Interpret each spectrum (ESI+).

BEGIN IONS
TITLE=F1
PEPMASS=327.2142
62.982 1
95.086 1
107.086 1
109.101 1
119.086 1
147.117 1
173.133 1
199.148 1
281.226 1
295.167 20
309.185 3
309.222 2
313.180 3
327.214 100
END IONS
Fragments with one fitting formula: 109.101 C8H13+, 107.086 C8H11+, 95.086 C7H11+. Elutes at 19.4 min.

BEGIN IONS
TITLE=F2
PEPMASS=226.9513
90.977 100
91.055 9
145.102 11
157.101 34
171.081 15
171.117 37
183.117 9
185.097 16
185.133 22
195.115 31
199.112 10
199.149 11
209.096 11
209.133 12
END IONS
Reads as salt cluster ion (C3H3O6Na4+). Elutes at 19.4 min.

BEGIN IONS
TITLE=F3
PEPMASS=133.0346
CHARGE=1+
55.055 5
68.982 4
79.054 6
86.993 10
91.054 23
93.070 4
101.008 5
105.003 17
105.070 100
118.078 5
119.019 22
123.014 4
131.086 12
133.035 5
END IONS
Reads as magnesium adduct ion (MgC3H9O4+). This scan alone may not settle the call. Elutes at 19.2 min.

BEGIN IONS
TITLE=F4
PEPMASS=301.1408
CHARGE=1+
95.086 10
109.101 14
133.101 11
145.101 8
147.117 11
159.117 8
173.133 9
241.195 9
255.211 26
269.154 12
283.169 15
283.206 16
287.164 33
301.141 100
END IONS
Ion C16H22NaO4+, likely [M+Na]+ of C16H22O4; structure open. This scan alone may not settle the call. Elutes at 19.2 min.
Candidates for C16H22O4 [M+Na]+, with the chance of each: Dibutyl phthalate, CCCCOC(=O)c1ccccc1C(=O)OCCCC (0.28); Di-tert-butyl phthalate, CC(C)(C)OC(=O)c1ccccc1C(=O)OC(C)(C)C (0.06); Diisobutyl phthalate, CC(C)COC(=O)c1ccccc1C(=O)OCC(C)C (0.06); none of these (0.60)
Peaks: m/z 301.141 C16H22NaO4+ (precursor); m/z 173.133 C13H17+; m/z 159.117 C12H15+; m/z 147.117 C11H15+; m/z 145.101 C11H13+; m/z 133.101 C10H13+; m/z 109.101 C8H13+; m/z 95.086 C7H11+

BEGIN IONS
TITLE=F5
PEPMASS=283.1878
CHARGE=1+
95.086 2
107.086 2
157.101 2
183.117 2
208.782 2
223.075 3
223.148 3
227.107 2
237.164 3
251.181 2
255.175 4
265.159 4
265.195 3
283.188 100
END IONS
No annotation. Elutes at 19.4 min.

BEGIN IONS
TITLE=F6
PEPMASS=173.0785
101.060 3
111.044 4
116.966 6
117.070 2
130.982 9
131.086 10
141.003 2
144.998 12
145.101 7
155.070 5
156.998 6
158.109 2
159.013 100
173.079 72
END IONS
Tentative composition C6H14NaO4+. This ion alone may not settle the call. Elutes at 19.2 min.

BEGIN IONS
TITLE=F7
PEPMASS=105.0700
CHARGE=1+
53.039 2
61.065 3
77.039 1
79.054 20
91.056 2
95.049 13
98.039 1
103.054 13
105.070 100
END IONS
Composition C8H9+; not identified further. Elutes at 19.1 min.

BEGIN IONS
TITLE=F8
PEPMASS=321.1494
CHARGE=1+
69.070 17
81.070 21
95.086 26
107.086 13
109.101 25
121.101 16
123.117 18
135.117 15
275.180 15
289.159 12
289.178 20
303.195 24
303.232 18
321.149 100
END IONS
Tentative composition C21H21O3+. Elutes at 19.0 min.
Peaks: m/z 321.149 C21H21O3+ (precursor); m/z 135.117 C10H15+; m/z 123.117 C9H15+; m/z 121.101 C9H13+; m/z 109.101 C8H13+; m/z 107.086 C8H11+; m/z 95.086 C7H11+; m/z 81.070 C6H9+; m/z 69.070 C5H9+

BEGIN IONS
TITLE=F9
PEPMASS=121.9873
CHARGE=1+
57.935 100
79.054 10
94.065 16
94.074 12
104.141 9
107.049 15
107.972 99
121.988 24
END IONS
Likely inorganic or metal-containing ion. This scan alone may not settle the call. Elutes at 19.5 min.

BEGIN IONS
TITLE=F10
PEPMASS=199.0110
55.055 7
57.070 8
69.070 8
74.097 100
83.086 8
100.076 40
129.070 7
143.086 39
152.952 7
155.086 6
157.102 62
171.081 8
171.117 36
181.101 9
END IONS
Reads as nickel adduct ion (NiC4H13O5+). This scan alone may not settle the call. Elutes at 19.4 min.

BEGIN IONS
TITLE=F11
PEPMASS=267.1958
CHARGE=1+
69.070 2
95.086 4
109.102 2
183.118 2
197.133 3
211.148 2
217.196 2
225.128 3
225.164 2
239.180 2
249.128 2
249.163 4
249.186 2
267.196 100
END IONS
Tentative composition C16H27O3+. Elutes at 19.3 min.
Peaks: m/z 267.196 C16H27O3+ (precursor); m/z 249.186 C16H25O2+; m/z 197.133 C15H17+; m/z 183.118 C14H15+; m/z 109.102 C8H13+; m/z 95.086 C7H11+; m/z 69.070 C5H9+

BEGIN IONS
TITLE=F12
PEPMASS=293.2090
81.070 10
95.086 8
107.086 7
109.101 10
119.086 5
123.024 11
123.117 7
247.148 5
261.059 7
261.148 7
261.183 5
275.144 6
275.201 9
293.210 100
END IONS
Tentative composition C16H30NaO3+. This ion alone may not settle the call. Elutes at 19.4 min.
Peaks: m/z 293.210 C16H30NaO3+ (precursor); m/z 261.183 C15H26NaO2+; m/z 123.117 C9H15+; m/z 119.086 C9H11+; m/z 109.101 C8H13+; m/z 107.086 C8H11+; m/z 95.086 C7H11+; m/z 81.070 C6H9+

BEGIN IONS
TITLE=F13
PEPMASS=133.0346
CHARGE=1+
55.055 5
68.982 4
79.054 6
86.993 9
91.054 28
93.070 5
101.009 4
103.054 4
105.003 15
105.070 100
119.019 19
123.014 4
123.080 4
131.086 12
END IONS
Reads as magnesium adduct ion (MgC3H9O4+). This scan alone may not settle the call. Elutes at 19.0 min.

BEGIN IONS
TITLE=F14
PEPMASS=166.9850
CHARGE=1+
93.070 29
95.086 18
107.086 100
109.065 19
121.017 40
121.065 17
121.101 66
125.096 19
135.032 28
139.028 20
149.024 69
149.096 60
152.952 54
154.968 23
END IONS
Likely inorganic or metal-containing ion. This scan alone may not settle the call. Elutes at 19.1 min.

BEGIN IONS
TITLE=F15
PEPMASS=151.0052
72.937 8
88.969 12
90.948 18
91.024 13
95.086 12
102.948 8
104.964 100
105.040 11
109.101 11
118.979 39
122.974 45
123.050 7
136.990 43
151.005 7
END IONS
Reads as iron adduct ion (FeC3H11O3+). Elutes at 19.0 min.

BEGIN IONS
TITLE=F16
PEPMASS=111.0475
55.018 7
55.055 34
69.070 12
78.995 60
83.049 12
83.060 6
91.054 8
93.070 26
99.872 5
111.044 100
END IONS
No annotation. Elutes at 19.1 min.

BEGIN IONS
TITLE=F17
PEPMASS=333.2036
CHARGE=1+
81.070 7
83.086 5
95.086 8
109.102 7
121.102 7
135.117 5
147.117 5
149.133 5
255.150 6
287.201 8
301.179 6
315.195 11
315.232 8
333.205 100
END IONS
Tentative composition C18H30NaO4+. Elutes at 19.3 min.
Peaks: m/z 333.205 C18H30NaO4+ (precursor); m/z 301.179 C17H26NaO3+; m/z 149.133 C11H17+; m/z 147.117 C11H15+; m/z 135.117 C10H15+; m/z 121.102 C9H13+; m/z 109.102 C8H13+; m/z 95.086 C7H11+; m/z 83.086 C6H11+; m/z 81.070 C6H9+

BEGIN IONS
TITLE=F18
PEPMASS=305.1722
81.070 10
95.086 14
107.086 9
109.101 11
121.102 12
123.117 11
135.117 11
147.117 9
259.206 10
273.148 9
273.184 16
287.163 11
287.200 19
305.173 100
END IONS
Tentative composition C16H26NaO4+. Elutes at 19.1 min.
Peaks: m/z 305.173 C16H26NaO4+ (precursor); m/z 287.163 C16H24NaO3+; m/z 147.117 C11H15+; m/z 135.117 C10H15+; m/z 123.117 C9H15+; m/z 121.102 C9H13+; m/z 109.101 C8H13+; m/z 107.086 C8H11+; m/z 95.086 C7H11+; m/z 81.070 C6H9+

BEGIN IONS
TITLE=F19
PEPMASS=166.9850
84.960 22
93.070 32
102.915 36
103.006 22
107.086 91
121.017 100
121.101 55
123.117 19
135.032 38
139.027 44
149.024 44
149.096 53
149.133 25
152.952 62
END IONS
Likely inorganic or metal-containing ion. This scan alone may not settle the call. Elutes at 19.4 min.

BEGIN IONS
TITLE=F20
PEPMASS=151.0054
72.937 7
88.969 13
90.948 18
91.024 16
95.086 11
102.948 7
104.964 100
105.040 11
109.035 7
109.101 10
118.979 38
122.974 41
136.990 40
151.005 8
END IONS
Reads as iron adduct ion (FeC3H11O3+). Elutes at 19.2 min.

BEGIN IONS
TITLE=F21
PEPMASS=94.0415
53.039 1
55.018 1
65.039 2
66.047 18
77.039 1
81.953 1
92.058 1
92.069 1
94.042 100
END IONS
Precursor loses CO to 66.047. Fragments with one fitting formula: 65.039 C5H5+, 53.039 C4H5+. Elutes at 19.1 min.

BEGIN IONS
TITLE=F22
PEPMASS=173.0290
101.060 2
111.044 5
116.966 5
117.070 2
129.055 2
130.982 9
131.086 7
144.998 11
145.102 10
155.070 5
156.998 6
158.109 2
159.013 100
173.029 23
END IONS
Precursor loses C2H4 to 144.998. Elutes at 19.2 min.

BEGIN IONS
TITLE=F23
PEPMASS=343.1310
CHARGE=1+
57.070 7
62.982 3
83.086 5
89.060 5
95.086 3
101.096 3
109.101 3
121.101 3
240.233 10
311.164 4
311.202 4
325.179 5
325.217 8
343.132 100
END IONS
Fragments with one fitting formula: 121.101 C9H13+, 109.101 C8H13+, 101.096 C6H13O+, 95.086 C7H11+, 89.060 C4H9O2+, 83.086 C6H11+, 57.070 C4H9+. Commonly read as 89.060 (polyethylene glycol unit), though other structures fit. Elutes at 19.3 min.

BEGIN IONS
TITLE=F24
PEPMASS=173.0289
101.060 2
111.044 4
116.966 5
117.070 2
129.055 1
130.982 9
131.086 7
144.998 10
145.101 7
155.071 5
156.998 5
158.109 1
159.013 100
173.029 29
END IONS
Precursor loses C2H4 to 144.998. Elutes at 19.4 min.

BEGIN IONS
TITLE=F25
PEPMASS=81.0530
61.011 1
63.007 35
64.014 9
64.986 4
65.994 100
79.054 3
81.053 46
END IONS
Tentative composition C5H6N+. The selected precursor is its M+1 isotope peak. Elutes at 19.3 min.

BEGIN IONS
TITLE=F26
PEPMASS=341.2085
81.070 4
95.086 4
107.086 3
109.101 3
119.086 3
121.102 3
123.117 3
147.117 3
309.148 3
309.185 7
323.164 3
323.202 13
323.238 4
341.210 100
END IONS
Ion C20H30NaO3+, likely [M+Na]+ of C20H30O3; structure open. Elutes at 19.4 min.
Peaks: m/z 341.210 C20H30NaO3+ (precursor); m/z 147.117 C11H15+; m/z 123.117 C9H15+; m/z 121.102 C9H13+; m/z 119.086 C9H11+; m/z 109.101 C8H13+; m/z 107.086 C8H11+; m/z 95.086 C7H11+; m/z 81.070 C6H9+

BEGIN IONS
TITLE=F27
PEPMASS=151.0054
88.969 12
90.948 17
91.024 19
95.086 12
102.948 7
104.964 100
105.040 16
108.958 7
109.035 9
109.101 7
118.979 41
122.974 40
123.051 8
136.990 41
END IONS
Reads as iron adduct ion (FeC3H11O3+). Elutes at 19.4 min.

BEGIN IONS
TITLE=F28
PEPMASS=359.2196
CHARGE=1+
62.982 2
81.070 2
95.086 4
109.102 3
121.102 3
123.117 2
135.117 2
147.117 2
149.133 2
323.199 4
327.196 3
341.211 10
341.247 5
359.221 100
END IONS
Ion C20H32NaO4+, likely [M+Na]+ of C20H32O4; structure open. Elutes at 19.2 min.
Peaks: m/z 359.221 C20H32NaO4+ (precursor); m/z 149.133 C11H17+; m/z 147.117 C11H15+; m/z 135.117 C10H15+; m/z 123.117 C9H15+; m/z 121.102 C9H13+; m/z 109.102 C8H13+; m/z 95.086 C7H11+; m/z 81.070 C6H9+

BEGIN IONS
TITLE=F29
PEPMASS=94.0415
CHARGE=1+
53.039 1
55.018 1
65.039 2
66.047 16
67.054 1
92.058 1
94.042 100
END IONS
Precursor loses CO to 66.047. Fragments with one fitting formula: 65.039 C5H5+, 55.018 C3H3O+, 53.039 C4H5+. Elutes at 19.3 min.

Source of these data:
Acquired on: Q Exactive HF
Setting: river, Luxembourg monitoring
Material: river surface water
Extract: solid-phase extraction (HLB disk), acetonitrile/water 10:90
Method: LC-HRMS Q Exactive HF, positive mode
Study: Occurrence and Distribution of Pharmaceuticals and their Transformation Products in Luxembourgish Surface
Keywords: non-target screening, MetFrag, open source, cheminformatics, transformation products, HRMS
